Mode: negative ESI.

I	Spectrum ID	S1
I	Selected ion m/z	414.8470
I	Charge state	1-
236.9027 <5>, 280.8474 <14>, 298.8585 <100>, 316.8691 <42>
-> Reads as inorganic or metal-containing ion.

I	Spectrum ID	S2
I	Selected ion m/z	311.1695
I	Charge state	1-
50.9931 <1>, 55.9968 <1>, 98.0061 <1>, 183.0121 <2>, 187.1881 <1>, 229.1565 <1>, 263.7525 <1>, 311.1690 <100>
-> [M-H]- of C17H28O3S; probably C11-LAS, CCCCCCC(CCCC)c1ccc(S(=O)(=O)O)cc1 or a near isomer.

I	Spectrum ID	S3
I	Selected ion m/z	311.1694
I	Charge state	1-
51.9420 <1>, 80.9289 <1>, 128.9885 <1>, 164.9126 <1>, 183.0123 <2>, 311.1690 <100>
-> [M-H]- of C17H28O3S; a weak lead is C11-LAS, CCCCCCC(CCCC)c1ccc(S(=O)(=O)O)cc1 or something close to it.

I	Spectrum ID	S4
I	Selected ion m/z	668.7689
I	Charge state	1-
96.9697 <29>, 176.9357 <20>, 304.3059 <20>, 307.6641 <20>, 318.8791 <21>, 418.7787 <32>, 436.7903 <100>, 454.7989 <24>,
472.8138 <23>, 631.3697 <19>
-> Reads as inorganic or metal-containing ion.

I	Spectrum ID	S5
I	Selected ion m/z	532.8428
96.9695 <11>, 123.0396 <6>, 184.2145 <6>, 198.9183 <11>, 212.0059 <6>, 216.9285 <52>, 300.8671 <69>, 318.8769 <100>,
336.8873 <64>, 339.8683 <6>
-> Reads as inorganic or metal-containing ion.

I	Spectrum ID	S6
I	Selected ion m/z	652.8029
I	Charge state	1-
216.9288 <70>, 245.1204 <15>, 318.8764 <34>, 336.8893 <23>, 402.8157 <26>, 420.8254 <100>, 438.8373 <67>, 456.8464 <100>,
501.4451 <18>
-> Reads as inorganic or metal-containing ion.

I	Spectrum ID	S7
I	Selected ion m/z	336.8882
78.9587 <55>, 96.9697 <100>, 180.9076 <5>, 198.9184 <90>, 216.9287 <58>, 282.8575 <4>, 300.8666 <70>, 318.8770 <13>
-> Reads as inorganic or metal-containing ion.

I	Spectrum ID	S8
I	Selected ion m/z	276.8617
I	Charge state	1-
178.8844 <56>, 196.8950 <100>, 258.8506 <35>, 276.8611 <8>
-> Reads as inorganic or metal-containing ion.

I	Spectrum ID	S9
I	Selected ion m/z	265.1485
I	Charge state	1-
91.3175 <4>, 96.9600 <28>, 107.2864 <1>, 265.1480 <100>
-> Likely formula C12H26O4S ([M-H]-, ion C12H25O4S-). A better scan would help confirm this.
Ranked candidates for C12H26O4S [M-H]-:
- Dodecyl sulfate, CCCCCCCCCCCCOS(=O)(=O)O, p=28%
- dodecan-5-yl hydrogen sulfate, CCCCCCCC(CCCC)OS(=O)(=O)O, p=3%
- dodecan-4-yl hydrogen sulfate, CCCCCCCCC(CCC)OS(=O)(=O)O, p=3%
- not listed, p=66%
Peak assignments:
- 265.1480 precursor
- 96.9600 HO4S-

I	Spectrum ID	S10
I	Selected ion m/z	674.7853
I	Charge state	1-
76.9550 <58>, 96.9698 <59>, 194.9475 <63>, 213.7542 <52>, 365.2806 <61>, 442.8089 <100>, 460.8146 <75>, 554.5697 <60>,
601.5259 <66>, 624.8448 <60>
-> Reads as inorganic or metal-containing ion.

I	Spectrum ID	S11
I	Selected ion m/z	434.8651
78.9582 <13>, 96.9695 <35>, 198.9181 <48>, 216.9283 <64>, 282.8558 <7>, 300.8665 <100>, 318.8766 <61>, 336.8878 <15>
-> Reads as inorganic or metal-containing ion.

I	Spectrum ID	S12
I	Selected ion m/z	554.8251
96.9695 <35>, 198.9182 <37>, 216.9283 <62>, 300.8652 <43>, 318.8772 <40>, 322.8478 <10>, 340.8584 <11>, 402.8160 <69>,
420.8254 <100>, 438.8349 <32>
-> Reads as inorganic or metal-containing ion.

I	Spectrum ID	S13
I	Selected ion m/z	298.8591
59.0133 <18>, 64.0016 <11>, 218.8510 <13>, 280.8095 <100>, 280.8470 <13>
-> Losses from the precursor: H2O to 280.8470. Formula: undetermined. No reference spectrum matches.

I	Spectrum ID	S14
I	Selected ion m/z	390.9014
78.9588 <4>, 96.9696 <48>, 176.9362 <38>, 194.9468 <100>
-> Reads as inorganic or metal-containing ion.

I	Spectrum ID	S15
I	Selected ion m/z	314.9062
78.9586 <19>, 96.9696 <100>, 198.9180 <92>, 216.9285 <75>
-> Reads as inorganic or metal-containing ion.

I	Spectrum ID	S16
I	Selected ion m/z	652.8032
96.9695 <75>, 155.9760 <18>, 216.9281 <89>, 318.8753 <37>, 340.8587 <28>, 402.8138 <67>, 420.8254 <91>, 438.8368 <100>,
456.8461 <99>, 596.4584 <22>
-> Reads as inorganic or metal-containing ion.

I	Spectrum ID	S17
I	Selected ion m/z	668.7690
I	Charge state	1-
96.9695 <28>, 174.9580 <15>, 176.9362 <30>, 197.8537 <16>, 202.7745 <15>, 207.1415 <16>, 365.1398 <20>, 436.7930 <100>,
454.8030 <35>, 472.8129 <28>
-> Reads as inorganic or metal-containing ion.

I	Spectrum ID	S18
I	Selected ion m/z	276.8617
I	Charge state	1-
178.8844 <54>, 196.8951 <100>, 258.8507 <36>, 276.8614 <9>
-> Reads as inorganic or metal-containing ion.

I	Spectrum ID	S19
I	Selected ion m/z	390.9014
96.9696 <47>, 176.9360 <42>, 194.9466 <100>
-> Reads as inorganic or metal-containing ion.

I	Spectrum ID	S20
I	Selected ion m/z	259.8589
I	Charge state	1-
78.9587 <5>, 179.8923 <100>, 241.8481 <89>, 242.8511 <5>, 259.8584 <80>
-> Reads as inorganic or metal-containing ion.

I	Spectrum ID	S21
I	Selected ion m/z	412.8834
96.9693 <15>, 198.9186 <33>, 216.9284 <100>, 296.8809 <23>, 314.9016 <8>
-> Reads as inorganic or metal-containing ion.

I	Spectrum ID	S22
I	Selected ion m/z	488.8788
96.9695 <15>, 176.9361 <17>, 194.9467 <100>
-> Reads as inorganic or metal-containing ion.

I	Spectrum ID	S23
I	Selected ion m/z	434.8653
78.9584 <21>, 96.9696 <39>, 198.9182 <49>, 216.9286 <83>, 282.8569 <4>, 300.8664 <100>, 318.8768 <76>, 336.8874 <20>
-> Reads as inorganic or metal-containing ion.

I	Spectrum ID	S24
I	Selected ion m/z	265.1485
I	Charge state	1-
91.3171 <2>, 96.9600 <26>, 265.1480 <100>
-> Likely formula C12H26O4S ([M-H]-, ion C12H25O4S-). Likely class: Organic sulfuric acids and derivatives. A better scan would help confirm this.
Ranked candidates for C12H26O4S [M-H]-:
- Dodecyl sulfate, CCCCCCCCCCCCOS(=O)(=O)O, p=26%
- dodecan-5-yl hydrogen sulfate, CCCCCCCC(CCCC)OS(=O)(=O)O, p=3%
- dodecan-4-yl hydrogen sulfate, CCCCCCCCC(CCC)OS(=O)(=O)O, p=3%
- not listed, p=68%
Peak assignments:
- 265.1480 precursor
- 96.9600 HO4S-

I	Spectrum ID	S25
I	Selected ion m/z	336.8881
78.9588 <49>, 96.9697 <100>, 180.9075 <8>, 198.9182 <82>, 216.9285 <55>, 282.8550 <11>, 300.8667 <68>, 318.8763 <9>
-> Reads as inorganic or metal-containing ion.

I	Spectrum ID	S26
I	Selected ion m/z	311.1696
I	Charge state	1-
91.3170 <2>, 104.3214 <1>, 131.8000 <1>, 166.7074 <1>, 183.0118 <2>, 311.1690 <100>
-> Tentative composition C17H27O3S-. A better scan would help confirm this.

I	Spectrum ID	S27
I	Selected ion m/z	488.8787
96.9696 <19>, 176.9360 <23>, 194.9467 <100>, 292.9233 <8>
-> Reads as inorganic or metal-containing ion.

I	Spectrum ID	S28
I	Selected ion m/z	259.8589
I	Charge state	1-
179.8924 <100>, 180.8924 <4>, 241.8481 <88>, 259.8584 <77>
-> Reads as inorganic or metal-containing ion.

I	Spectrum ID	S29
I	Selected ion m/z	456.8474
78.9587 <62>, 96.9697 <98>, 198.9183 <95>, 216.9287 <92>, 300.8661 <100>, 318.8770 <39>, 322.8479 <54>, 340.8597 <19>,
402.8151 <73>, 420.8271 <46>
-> Reads as inorganic or metal-containing ion.

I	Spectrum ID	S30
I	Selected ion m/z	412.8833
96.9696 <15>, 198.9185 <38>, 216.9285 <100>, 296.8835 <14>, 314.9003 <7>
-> Reads as inorganic or metal-containing ion.

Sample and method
Organism: Homo sapiens
Mass spectrometer: Thermo Q Exactive Orbitrap
Preparation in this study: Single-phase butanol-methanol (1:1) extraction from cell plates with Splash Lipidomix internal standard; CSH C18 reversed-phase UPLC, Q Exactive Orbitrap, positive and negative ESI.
Material: LNCaP AI cells
Extract: butanol-methanol (1:1)
Strain: LNCaP AI
Method: negative polarity, reversed-phase C18
Sample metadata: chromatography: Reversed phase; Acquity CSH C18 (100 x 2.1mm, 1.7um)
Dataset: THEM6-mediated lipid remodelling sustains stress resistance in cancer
